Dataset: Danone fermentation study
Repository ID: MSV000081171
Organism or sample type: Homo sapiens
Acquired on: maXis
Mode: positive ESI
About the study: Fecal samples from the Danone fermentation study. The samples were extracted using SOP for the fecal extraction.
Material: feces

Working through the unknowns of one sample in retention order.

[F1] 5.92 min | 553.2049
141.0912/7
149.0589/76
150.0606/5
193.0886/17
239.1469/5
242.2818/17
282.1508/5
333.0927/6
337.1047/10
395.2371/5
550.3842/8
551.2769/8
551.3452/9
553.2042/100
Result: Tentative composition C28H34NaO10+.
Peaks: m/z 553.2042 C28H34NaO10+ (precursor); m/z 333.0927 C15H18NaO7+; m/z 149.0589 C9H9O2+; m/z 141.0912 C8H13O2+
Structure candidates for C28H34O10 [M+Na]+, most likely first: bis[2-(2-benzoyloxyethoxy)ethyl] hexanedioate, O=C(CCCCC(=O)OCCOCCOC(=O)c1ccccc1)OCCOCCOC(=O)c1ccccc1, p=0.20; none of these, p=0.80

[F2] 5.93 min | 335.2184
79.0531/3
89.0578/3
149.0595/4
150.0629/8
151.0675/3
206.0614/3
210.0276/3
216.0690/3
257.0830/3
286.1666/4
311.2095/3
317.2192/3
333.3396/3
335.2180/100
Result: Tentative composition C18H32NaO4+. This scan alone may not settle the call.

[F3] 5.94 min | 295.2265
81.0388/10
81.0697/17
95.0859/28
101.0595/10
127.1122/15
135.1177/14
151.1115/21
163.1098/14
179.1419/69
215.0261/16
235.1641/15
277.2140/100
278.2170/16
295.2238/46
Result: Composition C18H31O3+; not identified further.

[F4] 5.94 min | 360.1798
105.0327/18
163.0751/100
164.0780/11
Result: [M+NH4]+ of C20H22O5; best candidate, uncertain: Di(propylene glycol) dibenzoate, CC(COCC(C)OC(=O)c1ccccc1)OC(=O)c1ccccc1. Class: Benzene and substituted derivatives.
Peaks: m/z 163.0751 C10H11O2+; m/z 105.0327 C7H5O+
Structure candidates for C20H22O5 [M+NH4]+, most likely first: Di(propylene glycol) dibenzoate, CC(COCC(C)OC(=O)c1ccccc1)OC(=O)c1ccccc1, p=0.51; 2-(2-benzoyloxypropoxy)propyl benzoate, CC(COC(=O)c1ccccc1)OCC(C)OC(=O)c1ccccc1, p=0.14; 2-(1-benzoyloxypropan-2-yloxy)propyl benzoate, CC(COC(=O)c1ccccc1)OC(C)COC(=O)c1ccccc1, p=0.06; 3-(3-benzoyloxypropoxy)propyl benzoate, O=C(OCCCOCCCOC(=O)c1ccccc1)c1ccccc1, p=0.04; none of these, p=0.25

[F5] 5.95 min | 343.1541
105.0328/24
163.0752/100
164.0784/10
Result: Likely Di(propylene glycol) dibenzoate, CC(COCC(C)OC(=O)c1ccccc1)OC(=O)c1ccccc1 or a close isomer (C20H22O5, [M+H]+). Class: Benzene and substituted derivatives.
Peaks: m/z 163.0752 C10H11O2+; m/z 105.0328 C7H5O+
Structure candidates for C20H22O5 [M+H]+, most likely first: Di(propylene glycol) dibenzoate, CC(COCC(C)OC(=O)c1ccccc1)OC(=O)c1ccccc1, p=0.34; 2-(2-benzoyloxypropoxy)propyl benzoate, CC(COC(=O)c1ccccc1)OCC(C)OC(=O)c1ccccc1, p=0.11; 3-(3-benzoyloxypropoxy)propyl benzoate, O=C(OCCCOCCCOC(=O)c1ccccc1)c1ccccc1, p=0.10; 2-(1-benzoyloxypropan-2-yloxy)propyl benzoate, CC(COC(=O)c1ccccc1)OC(C)COC(=O)c1ccccc1, p=0.09; none of these, p=0.36

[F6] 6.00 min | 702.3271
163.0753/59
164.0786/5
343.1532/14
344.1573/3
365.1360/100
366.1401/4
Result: [2M+NH4]+ of C20H22O5; best candidate, uncertain: Di(propylene glycol) dibenzoate, CC(COCC(C)OC(=O)c1ccccc1)OC(=O)c1ccccc1. Class: Benzene and substituted derivatives. Another ion of the same compound would help confirm this.
Peaks: m/z 365.1360 C22H21O5+; m/z 343.1532 C20H23O5+; m/z 163.0753 C10H11O2+

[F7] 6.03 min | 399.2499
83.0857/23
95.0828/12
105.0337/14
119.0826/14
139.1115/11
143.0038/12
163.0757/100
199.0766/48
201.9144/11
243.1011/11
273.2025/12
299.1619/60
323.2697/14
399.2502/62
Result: [M+H]+ of C18H39O7P; best candidate, uncertain: Tri(butoxyethyl)phosphate, CCCCOCCOP(=O)(OCCOCCCC)OCCOCCCC. Class: Organic phosphoric acids and derivatives.
Peaks: m/z 399.2502 C18H40O7P+ (precursor); m/z 299.1619 C12H28O6P+; m/z 163.0757 C10H11O2+; m/z 139.1115 C9H15O+; m/z 105.0337 C7H5O+; m/z 83.0857 C6H11+
Structure candidates for C18H39O7P [M+H]+, most likely first: Tri(butoxyethyl)phosphate, CCCCOCCOP(=O)(OCCOCCCC)OCCOCCCC, p=0.68; tris[1-(2-methylpropoxy)ethyl] phosphate, CC(C)COC(C)OP(=O)(OC(C)OCC(C)C)OC(C)OCC(C)C, p=0.04; none of these, p=0.28

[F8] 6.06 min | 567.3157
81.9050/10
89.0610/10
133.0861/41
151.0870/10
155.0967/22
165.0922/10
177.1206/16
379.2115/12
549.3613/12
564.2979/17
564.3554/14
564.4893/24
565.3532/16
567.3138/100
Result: Tentative composition C30H47O10+.
